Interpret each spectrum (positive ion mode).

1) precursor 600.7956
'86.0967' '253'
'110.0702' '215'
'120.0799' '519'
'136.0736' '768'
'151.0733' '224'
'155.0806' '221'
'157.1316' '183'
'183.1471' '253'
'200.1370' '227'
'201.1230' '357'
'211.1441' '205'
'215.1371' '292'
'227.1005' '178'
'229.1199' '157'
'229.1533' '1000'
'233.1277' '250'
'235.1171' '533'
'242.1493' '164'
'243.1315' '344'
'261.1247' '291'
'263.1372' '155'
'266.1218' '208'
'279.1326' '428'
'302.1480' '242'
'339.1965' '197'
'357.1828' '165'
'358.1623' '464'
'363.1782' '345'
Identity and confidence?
Small ions: 86.0967 C5H12N+. RT = 219 s

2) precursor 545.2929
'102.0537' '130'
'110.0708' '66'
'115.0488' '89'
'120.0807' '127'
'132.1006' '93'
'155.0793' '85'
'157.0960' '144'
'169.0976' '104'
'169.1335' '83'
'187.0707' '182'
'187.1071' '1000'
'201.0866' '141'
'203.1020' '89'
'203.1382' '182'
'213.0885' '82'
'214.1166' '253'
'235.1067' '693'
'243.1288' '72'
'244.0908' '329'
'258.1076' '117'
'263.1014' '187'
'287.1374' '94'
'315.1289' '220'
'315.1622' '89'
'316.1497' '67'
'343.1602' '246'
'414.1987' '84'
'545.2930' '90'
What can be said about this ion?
Small ions: 115.0488 C4H7N2O2+, 102.0537 C4H8NO2+. RT = 159 s

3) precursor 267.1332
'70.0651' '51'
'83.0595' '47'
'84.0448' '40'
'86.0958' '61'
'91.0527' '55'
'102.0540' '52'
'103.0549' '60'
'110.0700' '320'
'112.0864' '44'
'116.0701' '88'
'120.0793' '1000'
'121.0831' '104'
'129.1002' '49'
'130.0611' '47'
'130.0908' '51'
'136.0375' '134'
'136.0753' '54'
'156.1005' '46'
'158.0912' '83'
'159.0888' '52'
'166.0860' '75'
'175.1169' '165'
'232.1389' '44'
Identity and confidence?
Tentatively H-Thr-Phe-OH, CC(O)C(N)C(=O)NC(Cc1ccccc1)C(=O)O or a related isomer (C13H18N2O4, [M+H]+). Likely class: Carboxylic acids and derivatives. Confidence 0.57. RT = 31 s.
Chance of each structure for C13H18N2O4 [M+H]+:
  H-Thr-Phe-OH, CC(O)C(N)C(=O)NC(Cc1ccccc1)C(=O)O (10%)
  something else (90%)
Fragment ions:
  166.0860 = C9H12NO2+
  156.1005 = C8H14NO2+
  136.0753 = C8H10NO+
  136.0375 = C7H6NO2+
  116.0701 = C5H10NO2+
  102.0540 = C4H8NO2+
  91.0527 = C7H7+
  86.0958 = C5H12N+
  84.0448 = C4H6NO+
  83.0595 = C4H7N2+
  70.0651 = C4H8N+

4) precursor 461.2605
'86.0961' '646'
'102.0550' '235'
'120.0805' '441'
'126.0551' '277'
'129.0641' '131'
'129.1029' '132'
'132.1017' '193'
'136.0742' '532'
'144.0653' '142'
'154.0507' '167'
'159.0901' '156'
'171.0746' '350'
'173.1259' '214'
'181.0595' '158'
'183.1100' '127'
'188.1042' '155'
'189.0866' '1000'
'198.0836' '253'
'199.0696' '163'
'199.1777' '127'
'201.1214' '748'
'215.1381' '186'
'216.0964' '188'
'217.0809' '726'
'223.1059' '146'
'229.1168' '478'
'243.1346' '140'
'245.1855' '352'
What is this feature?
Small ions: 171.0746 C7H11N2O3+, 159.0901 C10H11N2+, 144.0653 C6H10NO3+, 132.1017 C6H14NO2+, 129.0641 C5H9N2O2+, 102.0550 C4H8NO2+, 86.0961 C5H12N+. RT = 188 s

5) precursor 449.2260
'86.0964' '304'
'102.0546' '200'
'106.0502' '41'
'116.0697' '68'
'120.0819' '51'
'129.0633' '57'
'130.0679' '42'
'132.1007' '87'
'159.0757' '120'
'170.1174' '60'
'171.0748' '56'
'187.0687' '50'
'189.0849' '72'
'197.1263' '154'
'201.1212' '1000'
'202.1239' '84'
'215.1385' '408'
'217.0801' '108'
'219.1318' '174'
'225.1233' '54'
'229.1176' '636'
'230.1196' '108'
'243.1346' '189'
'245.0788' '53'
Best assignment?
Likely formula C18H32N4O9 ([M+H]+, ion C18H33N4O9+). Confidence 0.75. RT = 92 s.
Fragment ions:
  229.1176 = C10H17N2O4+
  219.1318 = C9H19N2O4+
  217.0801 = C8H13N2O5+
  215.1385 = C10H19N2O3+
  201.1212 = C9H17N2O3+
  197.1263 = C10H17N2O2+
  189.0849 = C7H13N2O4+
  187.0687 = C7H11N2O4+
  171.0748 = C7H11N2O3+
  159.0757 = C6H11N2O3+
  132.1007 = C6H14NO2+
  116.0697 = C5H10NO2+
  102.0546 = C4H8NO2+
  86.0964 = C5H12N+

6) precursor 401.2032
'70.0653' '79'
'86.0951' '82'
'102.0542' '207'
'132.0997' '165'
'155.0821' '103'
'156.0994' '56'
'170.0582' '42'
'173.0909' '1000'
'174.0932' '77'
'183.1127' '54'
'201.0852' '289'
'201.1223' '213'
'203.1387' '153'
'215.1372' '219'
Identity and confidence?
Small ions: 102.0542 C4H8NO2+, 86.0951 C5H12N+, 70.0653 C4H8N+. RT = 93 s

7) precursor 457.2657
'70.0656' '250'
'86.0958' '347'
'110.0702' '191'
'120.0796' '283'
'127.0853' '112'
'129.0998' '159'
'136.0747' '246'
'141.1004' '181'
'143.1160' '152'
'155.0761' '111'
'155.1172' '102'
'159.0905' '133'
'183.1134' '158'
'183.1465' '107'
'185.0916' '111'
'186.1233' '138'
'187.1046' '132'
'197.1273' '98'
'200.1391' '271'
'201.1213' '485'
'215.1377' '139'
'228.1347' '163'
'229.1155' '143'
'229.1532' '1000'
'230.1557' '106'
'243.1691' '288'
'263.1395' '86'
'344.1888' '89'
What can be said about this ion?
Best ion formula, uncertain: C21H37N4O7+. Confidence 0.52. RT = 199 s.
Chance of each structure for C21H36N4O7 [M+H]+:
  CCC(C)C(NC(=O)C1CCCN1C(=O)C(CCC(=O)O)NC(=O)C(N)C(C)C)C(=O)O (20%)
  something else (80%)
Fragment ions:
  263.1395 = C19H19O+
  243.1691 = C12H23N2O3+
  229.1532 = C11H21N2O3+
  229.1155 = C10H17N2O4+
  215.1377 = C10H19N2O3+
  201.1213 = C9H17N2O3+
  197.1273 = C10H17N2O2+
  185.0916 = C8H13N2O3+
  159.0905 = C10H11N2+
  155.1172 = C8H15N2O+
  143.1160 = C7H15N2O+
  141.1004 = C7H13N2O+
  136.0747 = C8H10NO+
  127.0853 = C6H11N2O+
  110.0702 = C5H8N3+
  86.0958 = C5H12N+
  70.0656 = C4H8N+

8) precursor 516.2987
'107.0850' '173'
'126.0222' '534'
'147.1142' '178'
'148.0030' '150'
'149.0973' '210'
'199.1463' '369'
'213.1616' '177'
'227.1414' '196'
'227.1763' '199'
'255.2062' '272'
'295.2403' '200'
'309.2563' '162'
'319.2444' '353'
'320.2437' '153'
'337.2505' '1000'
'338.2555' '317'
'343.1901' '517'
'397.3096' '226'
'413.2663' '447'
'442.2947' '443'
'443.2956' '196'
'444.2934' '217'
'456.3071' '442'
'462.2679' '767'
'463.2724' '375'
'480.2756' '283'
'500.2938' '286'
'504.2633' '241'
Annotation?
Tentatively Taurocholic acid, CC(CCC(=O)NCCS(=O)(=O)O)C1CCC2C3C(O)CC4CC(O)CCC4(C)C3CC(O)C12C or a related isomer (C26H45NO7S, [M+H]+). Likely class: Steroids and steroid derivatives. Confidence 0.60. RT = 277 s.
Chance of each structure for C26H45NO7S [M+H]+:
  CC(CCC(=O)NCCS(=O)(=O)O)C1CCC2C3(O)CCC4CC(O)CCC4(C)C3CC(O)C12C (8%)
  Taurocholic acid, CC(CCC(=O)NCCS(=O)(=O)O)C1CCC2C3C(O)CC4CC(O)CCC4(C)C3CC(O)C12C (6%)
  CC(CCC(=O)NCCS(=O)(=O)O)C1CCC2C3CC(O)C4CC(O)CCC4(C)C3CC(O)C12C (4%)
  CC(CCC(=O)NCCS(=O)(=O)O)C1CCC2C3C(O)CC4CC(O)CCC4(C)C3C(O)CC12C (4%)
  something else (78%)
Fragment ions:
  480.2756 = C26H42NO5S+ (2 H2O lost)
  456.3071 = C25H44O7+•
  444.2934 = C23H42NO7+ (C3H4S lost)
  442.2947 = C24H44NO4S+ (C2H2O3 lost)
  397.3096 = C24H45O2S+
  343.1901 = C18H31O4S+
  337.2505 = C24H33O+
  309.2563 = C23H33+
  227.1763 = C17H23+
  227.1414 = C16H19O+
  213.1616 = C16H21+
  199.1463 = C15H19+
  149.0973 = C7H17OS+
  107.0850 = C8H11+

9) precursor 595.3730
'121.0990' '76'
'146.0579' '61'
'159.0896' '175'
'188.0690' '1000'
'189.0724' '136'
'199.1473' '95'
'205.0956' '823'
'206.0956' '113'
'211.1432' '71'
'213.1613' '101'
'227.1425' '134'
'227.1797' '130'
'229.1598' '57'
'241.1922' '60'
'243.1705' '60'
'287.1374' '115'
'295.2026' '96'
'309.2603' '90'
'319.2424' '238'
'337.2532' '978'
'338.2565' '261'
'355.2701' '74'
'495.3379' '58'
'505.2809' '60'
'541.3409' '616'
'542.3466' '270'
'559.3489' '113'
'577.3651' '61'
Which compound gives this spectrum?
Tentatively Trp-CA, CC(CCC(=O)NC(Cc1c[nH]c2ccccc12)C(=O)O)C1CCC2C3C(O)CC4CC(O)CCC4(C)C3CC(O)C12C (C35H50N2O6, [M+H]+). Likely class: Steroids and steroid derivatives. Confidence 0.69. RT = 330 s.
Chance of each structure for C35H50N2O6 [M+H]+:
  Trp-CA, CC(CCC(=O)NC(Cc1c[nH]c2ccccc12)C(=O)O)C1CCC2C3C(O)CC4CC(O)CCC4(C)C3CC(O)C12C (69%)
  something else (31%)
Fragment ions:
  559.3489 = C35H47N2O4+ (2 H2O lost)
  541.3409 = C35H45N2O3+ (3 H2O lost)
  495.3379 = C27H47N2O6+
  355.2701 = C23H35N2O+
  295.2026 = C21H27O+
  287.1374 = C16H19N2O3+
  241.1922 = C18H25+
  227.1425 = C16H19O+
  213.1613 = C16H21+
  211.1432 = C11H19N2O2+
  206.0956 = C15H12N+
  205.0956 = C11H13N2O2+
  199.1473 = C15H19+
  188.0690 = C11H10NO2+
  159.0896 = C10H11N2+
  146.0579 = C9H8NO+

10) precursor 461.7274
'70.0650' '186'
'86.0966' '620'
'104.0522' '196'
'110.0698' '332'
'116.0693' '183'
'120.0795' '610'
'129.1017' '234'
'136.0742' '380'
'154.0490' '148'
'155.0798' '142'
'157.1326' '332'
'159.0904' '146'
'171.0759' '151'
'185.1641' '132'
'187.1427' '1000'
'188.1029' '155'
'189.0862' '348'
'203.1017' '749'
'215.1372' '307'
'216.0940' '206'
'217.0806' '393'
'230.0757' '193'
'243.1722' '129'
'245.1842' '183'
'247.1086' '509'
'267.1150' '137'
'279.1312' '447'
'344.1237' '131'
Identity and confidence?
Small ions: 159.0904 C10H11N2+, 157.1326 C8H17N2O+, 154.0490 C7H8NO3+, 129.1017 C6H13N2O+, 116.0693 C5H10NO2+, 110.0698 C5H8N3+, 86.0966 C5H12N+, 70.0650 C4H8N+. RT = 180 s

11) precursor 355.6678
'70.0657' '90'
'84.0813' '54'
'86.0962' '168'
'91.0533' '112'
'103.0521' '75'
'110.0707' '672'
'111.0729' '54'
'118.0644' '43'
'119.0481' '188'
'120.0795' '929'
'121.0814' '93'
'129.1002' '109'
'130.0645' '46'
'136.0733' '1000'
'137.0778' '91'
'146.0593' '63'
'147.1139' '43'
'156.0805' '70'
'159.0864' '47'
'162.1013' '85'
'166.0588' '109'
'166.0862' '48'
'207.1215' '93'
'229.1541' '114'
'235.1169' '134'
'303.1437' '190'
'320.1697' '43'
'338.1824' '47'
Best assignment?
Small ions: 91.0533 C7H7+, 86.0962 C5H12N+. RT = 215 s

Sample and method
Organism or sample type: Mus musculus
Acquired on: impact
Study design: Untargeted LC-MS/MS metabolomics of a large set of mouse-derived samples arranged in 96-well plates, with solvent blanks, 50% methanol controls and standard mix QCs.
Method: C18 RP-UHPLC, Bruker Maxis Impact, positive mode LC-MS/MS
Tags: GNPS, Metabolomics, mus musculus
MassIVE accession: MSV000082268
